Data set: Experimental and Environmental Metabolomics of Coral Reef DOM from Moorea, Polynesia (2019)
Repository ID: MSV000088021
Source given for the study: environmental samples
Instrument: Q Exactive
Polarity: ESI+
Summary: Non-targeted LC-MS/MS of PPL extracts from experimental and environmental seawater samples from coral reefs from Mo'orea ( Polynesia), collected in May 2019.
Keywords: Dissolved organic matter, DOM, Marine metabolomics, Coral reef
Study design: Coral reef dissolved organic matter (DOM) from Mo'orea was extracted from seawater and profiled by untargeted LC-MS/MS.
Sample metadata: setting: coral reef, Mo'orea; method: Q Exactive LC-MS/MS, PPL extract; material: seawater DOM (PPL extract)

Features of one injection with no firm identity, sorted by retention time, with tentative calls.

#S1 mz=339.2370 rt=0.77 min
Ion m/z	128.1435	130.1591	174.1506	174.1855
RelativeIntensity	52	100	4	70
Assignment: By mass alone: 174.1855 C10H24NO+, 130.1591 C8H20N+, 128.1435 C8H18N+. No confident formula. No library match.

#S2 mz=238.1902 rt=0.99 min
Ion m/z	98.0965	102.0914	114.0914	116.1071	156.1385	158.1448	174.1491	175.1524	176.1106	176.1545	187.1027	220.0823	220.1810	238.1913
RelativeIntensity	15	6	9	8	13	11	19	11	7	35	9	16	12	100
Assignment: By mass alone: 156.1385 C9H18NO+, 116.1071 C6H14NO+, 114.0914 C6H12NO+, 102.0914 C5H12NO+, 98.0965 C6H12N+. No confident formula. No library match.

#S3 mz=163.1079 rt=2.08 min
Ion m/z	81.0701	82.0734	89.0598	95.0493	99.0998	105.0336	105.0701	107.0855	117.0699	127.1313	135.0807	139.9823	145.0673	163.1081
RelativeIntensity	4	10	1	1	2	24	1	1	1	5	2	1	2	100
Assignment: Likely formula C8H16ClN ([M+H]+, ion C8H17ClN+). What was isolated is the M+1 isotope of that ion.

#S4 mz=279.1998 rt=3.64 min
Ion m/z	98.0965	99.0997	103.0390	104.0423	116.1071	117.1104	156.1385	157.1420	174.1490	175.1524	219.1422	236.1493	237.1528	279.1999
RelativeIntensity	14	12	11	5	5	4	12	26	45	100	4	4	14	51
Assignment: Best ion formula, uncertain: C13H28NO5+. What was isolated is the M+1 isotope of that ion.

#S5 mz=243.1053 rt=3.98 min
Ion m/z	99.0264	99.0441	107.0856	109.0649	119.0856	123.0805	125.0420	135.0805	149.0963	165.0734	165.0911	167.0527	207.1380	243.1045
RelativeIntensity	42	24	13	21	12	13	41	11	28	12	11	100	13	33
label	C5H7S+ (loss of C7H12O3)	C5H7O2+ (loss of C7H12OS)	C8H11+ (loss of C4H8O3S)	C7H9O+ (loss of C5H10O2S)	C9H11+ (loss of C3H8O3S)	C8H11O+ (loss of C4H8O2S)	C7H9S+ (loss of C5H10O3)	C9H11O+ (loss of C3H8O2S)	C10H13O+ (loss of C2H6O2S)	C10H13S+ (loss of C2H6O3)	C10H13O2+ (loss of C2H6OS)	C9H11OS+ (loss of C3H8O2)	-	C12H19O3S+ precursor
Assignment: Best ion formula, uncertain: C12H19O3S+.

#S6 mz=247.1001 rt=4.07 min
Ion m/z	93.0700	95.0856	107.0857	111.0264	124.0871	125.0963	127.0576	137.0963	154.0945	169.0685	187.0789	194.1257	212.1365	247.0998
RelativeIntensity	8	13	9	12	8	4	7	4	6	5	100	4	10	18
label	C7H9+ (loss of C4H10O4S)	C7H11+ (loss of C4H8O4S)	C8H11+ (loss of C3H8O4S)	C6H7S+ (loss of C5H12O4)	-	C8H13O+ (loss of C3H6O3S)	C7H11S+ (loss of C4H8O4)	C9H13O+ (loss of C2H6O3S)	-	C9H13OS+ (loss of C2H6O3)	C9H15O2S+ (loss of C2H4O2)	-	-	C11H19O4S+ precursor
Assignment: Best ion formula, uncertain: C11H19O4S+.

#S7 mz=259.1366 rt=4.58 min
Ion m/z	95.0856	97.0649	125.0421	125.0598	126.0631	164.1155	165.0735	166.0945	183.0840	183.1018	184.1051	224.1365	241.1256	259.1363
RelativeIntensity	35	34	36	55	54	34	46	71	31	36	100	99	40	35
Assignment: Mass differences fit H2O to 241.1256, C2H5NO2 to 184.1051. By mass alone: 125.0598 C7H9O2+, 97.0649 C6H9O+, 95.0856 C7H11+. No confident formula. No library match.

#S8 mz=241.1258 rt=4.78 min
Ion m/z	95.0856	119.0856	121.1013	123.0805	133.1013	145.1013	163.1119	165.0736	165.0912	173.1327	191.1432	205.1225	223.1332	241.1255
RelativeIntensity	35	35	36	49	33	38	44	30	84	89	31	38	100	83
label	C7H11+ (loss of C6H10O2S)	C9H11+ (loss of C4H10O2S)	C9H13+ (loss of C4H8O2S)	C8H11O+ (loss of C5H10OS)	C10H13+ (loss of C3H8O2S)	C11H13+ (loss of C2H8O2S)	C11H15O+ (loss of C2H6OS)	C10H13S+ (loss of C3H8O2)	C10H13O2+ (loss of C3H8S)	C13H17+ (loss of H4O2S)	C13H19O+ (loss of H2OS)	C13H17O2+ (loss of H4S)	-	C13H21O2S+ precursor
Assignment: Best ion formula, uncertain: C13H21O2S+.
